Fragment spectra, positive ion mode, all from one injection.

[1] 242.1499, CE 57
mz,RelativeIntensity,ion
56.0500,72,C3H6N+ (C8H14N2O3 lost)
69.0704,63,C5H9+ (C6H11N3O3 lost)
84.0448,707,C4H6NO+ (C7H14N2O2 lost)
86.0969,838,C5H12N+ (C6H8N2O3 lost)
129.0661,81,C5H9N2O2+ (C6H11NO lost)
141.0660,26,
197.1286,505,C10H17N2O2+ (CH3NO lost)
225.1234,999,C11H17N2O3+ (NH3 lost)
242.1494,66,C11H20N3O3+ (precursor)
[M+H]+ of C11H19N3O3; a weak lead is CC(C)CC1NC(=O)C(CCC(N)=O)NC1=O or something close to it. Likely class: Carboxylic acids and derivatives. Confidence 0.64. RT 1.0 min.
Ranked candidates for C11H19N3O3 [M+H]+: 0.64 CC(C)CC1NC(=O)C(CCC(N)=O)NC1=O; 0.03 3-(5-butan-2-yl-3,6-dioxopiperazin-2-yl)propanamide, CCC(C)C1NC(=O)C(CCC(N)=O)NC1=O (in silico); 0.33 not listed

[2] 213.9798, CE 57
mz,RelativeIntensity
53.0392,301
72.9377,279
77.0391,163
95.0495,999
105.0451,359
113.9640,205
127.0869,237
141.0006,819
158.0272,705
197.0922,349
No confident match or formula. The spectrum may be mixed. RT 1.0 min.

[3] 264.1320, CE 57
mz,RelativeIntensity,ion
66.0307,9,C2H5NNa+ (C9H14N2O3 lost)
66.0347,8,C4H4N+ (C7H15N2NaO3 lost)
264.1321,999,C11H19N3NaO3+ (precursor)
[M+Na]+ of C11H19N3O3; a weak lead is CC(C)CC1NC(=O)C(CCC(N)=O)NC1=O or something close to it. Likely class: Carboxylic acids and derivatives. Another ion of the same compound would help confirm this. Confidence 0.59. RT 1.0 min.

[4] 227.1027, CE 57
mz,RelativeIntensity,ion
56.0501,41,C3H6N+ (C7H9NO4 lost)
70.0656,999,C4H8N+ (C6H7NO4 lost)
84.0448,370,C4H6NO+ (C6H9NO3 lost)
89.0424,30,
125.0711,66,C6H9N2O+ (C4H6O3 lost)
181.0971,283,C9H13N2O2+ (CH2O2 lost)
209.0921,543,C10H13N2O3+ (H2O lost)
227.1019,87,C10H15N2O4+ (precursor)
[M+H]+ of C10H14N2O4; a weak lead is Cyclo(Pro-Glu), O=C(O)CCC1NC(=O)C2CCCN2C1=O or something close to it. Likely class: Carboxylic acids and derivatives. Confidence 0.63. RT 1.0 min.
Ranked candidates for C10H14N2O4 [M+H]+: 0.63 Cyclo(Pro-Glu), O=C(O)CCC1NC(=O)C2CCCN2C1=O; 0.04 CC(C(=O)O)N1CC(=O)N2CCCC2C1=O; 0.33 not listed

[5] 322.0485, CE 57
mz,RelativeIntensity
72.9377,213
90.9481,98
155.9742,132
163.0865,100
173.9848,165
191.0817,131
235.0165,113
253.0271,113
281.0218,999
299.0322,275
Reads as iron adduct ion (FeC12H16N3O4+). Confidence 0.83. RT 1.1 min.

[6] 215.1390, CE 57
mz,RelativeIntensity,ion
56.0500,182,C3H6N+ (C7H13NO3 lost)
86.0968,999,C5H12N+ (C5H7NO3 lost)
95.0495,226,C6H7O+ (C4H12N2O2 lost)
96.0528,224,
102.0553,383,C4H8NO2+ (C6H11NO lost)
121.0650,258,C8H9O+ (C2H10N2O2 lost)
141.0005,133,
142.0039,184,
159.0306,163,
198.0955,233,
Likely formula C10H18N2O3 ([M+H]+, ion C10H19N2O3+). A better scan would help confirm this. Confidence 0.71. RT 1.1 min.

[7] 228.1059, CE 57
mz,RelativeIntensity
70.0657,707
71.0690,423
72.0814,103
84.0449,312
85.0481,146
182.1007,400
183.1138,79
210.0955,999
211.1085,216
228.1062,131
The ion is C10H15N2O4+. What was isolated is the M+1 isotope of that ion. RT 1.1 min.

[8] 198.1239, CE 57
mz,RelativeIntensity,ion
55.0548,203,C4H7+ (C5H9N3O2 lost)
57.0705,75,C4H9+ (C5H7N3O2 lost)
69.0704,113,C5H9+ (C4H7N3O2 lost)
83.0860,81,C6H11+ (C3H5N3O2 lost)
84.0812,999,C5H10N+ (C4H6N2O2 lost)
87.0557,145,C3H7N2O+ (C6H9NO lost)
139.0505,142,C6H7N2O2+ (C3H9N lost)
139.0867,374,C7H11N2O+ (C2H5NO lost)
181.0975,102,C9H13N2O2+ (NH3 lost)
198.1248,203,C9H16N3O2+ (precursor)
Ion formula probably C9H16N3O2+. Confidence 0.77. The spectrum may be mixed. RT 1.1 min.

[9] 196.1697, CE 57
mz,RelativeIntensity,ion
55.0548,42,C4H7+ (C8H15NO lost)
67.0548,46,C5H7+ (C7H15NO lost)
70.0657,46,C4H8N+ (C8H14O lost)
71.0689,23,
81.0704,42,C6H9+ (C6H13NO lost)
84.0449,32,C4H6NO+ (C8H16 lost)
95.0860,41,C7H11+ (C5H11NO lost)
125.0711,40,
126.0748,64,
196.1698,999,C12H22NO+ (precursor)
The ion is C12H22NO+. Confidence 1.00. RT 1.1 min.

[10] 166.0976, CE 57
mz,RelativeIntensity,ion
69.0453,174,C3H5N2+ (C5H7NO lost)
70.0657,690,C4H8N+ (C4H4N2O lost)
83.0609,74,C4H7N2+ (C4H5NO lost)
95.0499,45,C6H7O+ (C2H5N3 lost)
95.0607,87,C5H7N2+ (C3H5NO lost)
103.0546,247,
120.0810,999,
124.0872,791,C6H10N3+ (C2H2O lost)
138.1025,101,C7H12N3+ (CO lost)
166.0982,464,C8H12N3O+ (precursor)
The ion is C8H12N3O+. Confidence 0.93. RT 1.1 min.

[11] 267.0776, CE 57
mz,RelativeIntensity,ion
72.9376,10,
98.9844,36,
176.0556,30,C7H9N2NaO2+•
203.0794,223,C9H12N2NaO2+ (CH4OS lost)
216.1026,9,
267.0775,999,C10H16N2NaO3S+ (precursor)
Ion formula probably C10H16N2NaO3S+. Confidence 0.62. RT 1.2 min.
Ranked candidates for C10H16N2O3S [M+Na]+: 0.37 Cyclo(L-Pro-OMet), C[S+]([O-])CCC1NC(=O)C2CCCN2C1=O; 0.63 not listed

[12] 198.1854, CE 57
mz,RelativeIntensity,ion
55.0548,64,C4H7+ (C8H17NO lost)
57.0705,22,C4H9+ (C8H15NO lost)
69.0705,36,C5H9+ (C7H15NO lost)
81.0704,14,C6H9+ (C6H15NO lost)
83.0861,30,C6H11+ (C6H13NO lost)
84.0813,71,C5H10N+ (C7H14O lost)
97.1015,16,C7H13+ (C5H11NO lost)
139.0506,26,
139.0865,28,
198.1856,999,C12H24NO+ (precursor)
[M+H]+ of C12H23NO; best candidate, uncertain: Azacyclotridecan-2-one, O=C1CCCCCCCCCCCN1. Confidence 0.63. RT 1.2 min.
Ranked candidates: 0.63 Azacyclotridecan-2-one, O=C1CCCCCCCCCCCN1 as [M+H]+; 0.03 5-aminododecanoic acid, CCCCCCCC(N)CCCC(=O)O as [M+H-H2O]+; 0.34 not listed

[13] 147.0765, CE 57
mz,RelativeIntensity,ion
64.9278,306,
69.0339,54,C4H5O+ (CH6N2O2 lost)
86.0605,999,C4H8NO+ (CH3NO2 lost)
87.0445,61,C4H7O2+ (CH4N2O lost)
123.9646,409,
[M+H]+ of C5H10N2O3; best candidate, uncertain: 4-Ureido-butyric acid, NC(=O)NCCCC(=O)O. Confidence 0.50. RT 1.2 min.
Ranked candidates for C5H10N2O3 [M+H]+: 0.50 4-Ureido-butyric acid, NC(=O)NCCCC(=O)O; 0.50 not listed

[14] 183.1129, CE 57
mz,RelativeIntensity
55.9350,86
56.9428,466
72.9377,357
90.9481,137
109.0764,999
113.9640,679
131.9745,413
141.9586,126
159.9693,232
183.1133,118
The ion is C9H15N2O2+. Possibly formed in the source. Much of the strong signal is not assigned to this ion. The spectrum may be mixed. RT 1.3 min.

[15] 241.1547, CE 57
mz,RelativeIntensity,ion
70.0657,999,C4H8N+ (C8H13NO3 lost)
223.0869,30,
241.1550,257,C12H21N2O3+ (precursor)
Ion formula probably C12H21N2O3+. Likely class: Carboxylic acids and derivatives. Confidence 0.88. RT 1.3 min.

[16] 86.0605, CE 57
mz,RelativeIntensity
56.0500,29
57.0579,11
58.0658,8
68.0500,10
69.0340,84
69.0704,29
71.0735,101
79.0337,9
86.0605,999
Ion formula probably C4H8NO+. RT 1.3 min.

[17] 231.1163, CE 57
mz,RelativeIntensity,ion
84.0447,222,C4H6NO+ (C6H13NOS lost)
86.0969,999,C5H12N+ (C5H7NO2S lost)
95.0494,332,C6H7O+ (C4H12N2OS lost)
114.0912,253,C6H12NO+ (C4H7NOS lost)
120.0810,483,C8H10N+ (C2H9NO2S lost)
128.1070,440,C7H14NO+ (C3H5NOS lost)
139.0503,215,C6H7N2O2+ (C4H12S lost)
141.0003,242,
158.0264,253,C6H8NO2S+ (C4H11N lost)
214.0897,408,C10H16NO2S+ (NH3 lost)
Ion formula probably C10H19N2O2S+. Confidence 0.89. RT 1.3 min.

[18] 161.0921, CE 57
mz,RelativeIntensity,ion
55.0548,169,C4H7+ (C2H6N2O3 lost)
57.0578,23,
72.0813,999,C4H10N+ valine immonium
72.9376,20,
115.0869,105,C5H11N2O+ (CH2O2 lost)
118.0864,158,C5H12NO2+ (HNCO lost)
[M+H]+ of C6H12N2O3, probably N-carbamoyl-valine, CC(C)C(NC(N)=O)C(=O)O. Likely class: Carboxylic acids and derivatives. Confidence 0.80. RT 1.3 min.
Ranked candidates for C6H12N2O3 [M+H]+: 0.80 N-carbamoyl-valine, CC(C)C(NC(N)=O)C(=O)O; 0.20 not listed

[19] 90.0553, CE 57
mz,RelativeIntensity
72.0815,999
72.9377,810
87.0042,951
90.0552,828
Ion formula probably C3H8NO2+. Much of the strong signal is not assigned to this ion. RT 1.4 min.

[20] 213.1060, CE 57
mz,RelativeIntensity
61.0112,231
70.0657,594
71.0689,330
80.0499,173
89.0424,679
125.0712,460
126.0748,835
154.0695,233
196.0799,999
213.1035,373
The ion is C9H14N3O3+. What was isolated is the M+1 isotope of that ion. RT 1.4 min.

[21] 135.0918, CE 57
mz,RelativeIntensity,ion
66.0344,95,C4H4N+ (C4H7N lost)
67.0547,8,C5H7+ (C3H4N2 lost)
80.0500,39,C5H6N+ (C3H5N lost)
93.0450,9,C5H5N2+ (C3H6 lost)
107.0606,20,C6H7N2+ (C2H4 lost)
108.0811,7,C7H10N+ (HCN lost)
111.0556,23,
120.0683,14,C7H8N2+•
125.0711,103,
135.0918,999,C8H11N2+ (precursor)
The ion is C8H11N2+. Possibly formed in the source. Confidence 0.98. RT 1.4 min.

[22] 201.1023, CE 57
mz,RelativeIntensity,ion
56.0501,92,C3H6N+ (C9H7NO lost)
72.0813,382,
91.0547,110,C7H7+ (C5H6N2O lost)
93.0701,86,C7H9+ (C5H4N2O lost)
95.0496,123,C6H7O+ (C6H6N2 lost)
102.0553,230,
103.0546,125,C8H7+ (C4H6N2O lost)
121.0650,999,C8H9O+ (C4H4N2 lost)
131.9742,61,
201.1006,60,C12H13N2O+ (precursor)
Ion formula probably C12H13N2O+. Confidence 0.66. The spectrum may be mixed. RT 1.4 min.

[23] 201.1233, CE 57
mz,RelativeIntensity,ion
55.0548,90,C4H7+ (C5H10N2O3 lost)
56.0500,107,C3H6N+ (C6H11NO3 lost)
72.0813,390,C4H10N+ (C5H7NO3 lost)
91.0546,106,C7H7+ (C2H10N2O3 lost)
93.0704,88,C7H9+ (C2H8N2O3 lost)
95.0495,109,C6H7O+ (C3H10N2O2 lost)
102.0552,232,C4H8NO2+ (C5H9NO lost)
103.0547,105,C8H7+ (CH10N2O3 lost)
121.0650,999,C8H9O+ (CH8N2O2 lost)
131.9744,55,
[M+H]+ of C9H16N2O3; a weak lead is 1-(2-amino-3-methylbutanoyl)azetidine-2-carboxylic acid, CC(C)C(N)C(=O)N1CCC1C(=O)O or something close to it. Confidence 0.54. The spectrum may be mixed. RT 1.4 min.
Ranked candidates for C9H16N2O3 [M+H]+: 0.54 1-(2-amino-3-methylbutanoyl)azetidine-2-carboxylic acid, CC(C)C(N)C(=O)N1CCC1C(=O)O; 0.46 not listed

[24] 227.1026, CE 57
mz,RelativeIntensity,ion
56.0501,39,
70.0656,999,C4H8N+ (C6H7NO4 lost)
84.0448,353,C4H6NO+ (C6H9NO3 lost)
125.0710,35,
154.0650,33,
181.0970,296,C9H13N2O2+ (CH2O2 lost)
199.0867,69,
209.0920,485,C10H13N2O3+ (H2O lost)
227.1028,228,C10H15N2O4+ (precursor)
[M+H]+ of C10H14N2O4; a weak lead is Cyclo(Pro-Glu), O=C(O)CCC1NC(=O)C2CCCN2C1=O or something close to it. Likely class: Carboxylic acids and derivatives. Confidence 0.59. RT 1.4 min.
Ranked candidates for C10H14N2O4 [M+H]+: 0.59 Cyclo(Pro-Glu), O=C(O)CCC1NC(=O)C2CCCN2C1=O; 0.03 CC(C(=O)O)N1CC(=O)N2CCCC2C1=O; 0.38 not listed

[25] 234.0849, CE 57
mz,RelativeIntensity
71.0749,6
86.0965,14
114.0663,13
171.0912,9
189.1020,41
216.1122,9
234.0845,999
The ion is C9H13N3NaO3+. Another ion of the same compound would help confirm this. RT 1.4 min.

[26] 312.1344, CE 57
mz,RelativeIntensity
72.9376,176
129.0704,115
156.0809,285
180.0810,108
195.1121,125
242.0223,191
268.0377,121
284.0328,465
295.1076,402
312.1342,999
Ion formula probably C17H18N3O3+. The call may need more than this one scan. The spectrum may be mixed. RT 1.5 min.

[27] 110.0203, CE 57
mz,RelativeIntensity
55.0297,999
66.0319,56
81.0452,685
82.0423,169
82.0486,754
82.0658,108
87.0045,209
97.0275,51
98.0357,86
Reads as magnesium adduct ion (MgC2H4N3O+). A better scan would help confirm this. Confidence 0.90. The spectrum may be mixed. RT 1.5 min.

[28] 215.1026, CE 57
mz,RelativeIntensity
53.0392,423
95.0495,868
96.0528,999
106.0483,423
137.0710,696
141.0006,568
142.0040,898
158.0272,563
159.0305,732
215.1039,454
Likely formula C9H14N2O4 ([M+H]+, ion C9H15N2O4+). The spectrum may be mixed. RT 1.5 min.

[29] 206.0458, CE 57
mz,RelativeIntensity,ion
56.0500,33,C3H6N+ (C2H7NaO4S lost)
71.0734,31,
86.0603,38,C4H8NO+ (CH5NaO3S lost)
86.0968,135,C5H12N+ (HNaO4S lost)
100.0758,113,C5H10NO+ (H3NaO3S lost)
146.0813,53,
146.9721,267,C2H4NaO4S+ (C3H9N lost)
160.0966,65,
188.0910,33,
206.0458,999,C5H13NNaO4S+ (precursor)
[M+Na]+ of C5H13NO4S, probably choline sulfate, C[N+](C)(C)CCOS(=O)(=O)[O-]. Likely class: Organic sulfuric acids and derivatives. Confidence 0.71. RT 1.5 min.
Ranked candidates for C5H13NO4S [M+Na]+: 0.71 choline sulfate, C[N+](C)(C)CCOS(=O)(=O)[O-]; 0.29 not listed

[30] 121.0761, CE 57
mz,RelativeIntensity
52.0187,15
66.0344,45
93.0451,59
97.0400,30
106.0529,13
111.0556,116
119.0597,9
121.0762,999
Ion formula probably C7H9N2+. RT 1.6 min.

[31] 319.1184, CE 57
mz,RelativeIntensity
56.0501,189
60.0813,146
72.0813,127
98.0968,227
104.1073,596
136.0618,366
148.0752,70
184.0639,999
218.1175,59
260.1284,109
Small ions: 136.0618 C5H6N5+, 104.1073 C5H14NO+, 98.0968 C6H12N+, 72.0813 C4H10N+, 60.0813 C3H10N+, 56.0501 C3H6N+. RT 1.6 min.

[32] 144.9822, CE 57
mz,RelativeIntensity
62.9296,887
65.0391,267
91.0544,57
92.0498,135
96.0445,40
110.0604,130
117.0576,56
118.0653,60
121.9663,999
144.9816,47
Likely inorganic or metal-containing ion. A better scan would help confirm this. Confidence 0.78. RT 1.6 min.

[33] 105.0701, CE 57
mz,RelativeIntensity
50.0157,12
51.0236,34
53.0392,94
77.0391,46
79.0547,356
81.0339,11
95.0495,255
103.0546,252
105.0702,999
The ion is C8H9+. RT 1.6 min.

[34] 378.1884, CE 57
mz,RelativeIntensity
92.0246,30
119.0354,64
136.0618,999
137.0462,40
Ion formula probably C18H29NNaO6+. Another ion of the same compound would help confirm this. RT 1.6 min.

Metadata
MS platform: Thermo Q Exactive HF hybrid Orbitrap
Preparation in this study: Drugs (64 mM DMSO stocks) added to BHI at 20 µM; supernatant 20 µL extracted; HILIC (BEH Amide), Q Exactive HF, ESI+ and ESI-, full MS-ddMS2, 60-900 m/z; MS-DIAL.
Run details: run type: medium control; dose: 20 µM; medium: Brain Heart Infusion; material: bacterial growth medium; treatment: Acebutololhydrochloride
Data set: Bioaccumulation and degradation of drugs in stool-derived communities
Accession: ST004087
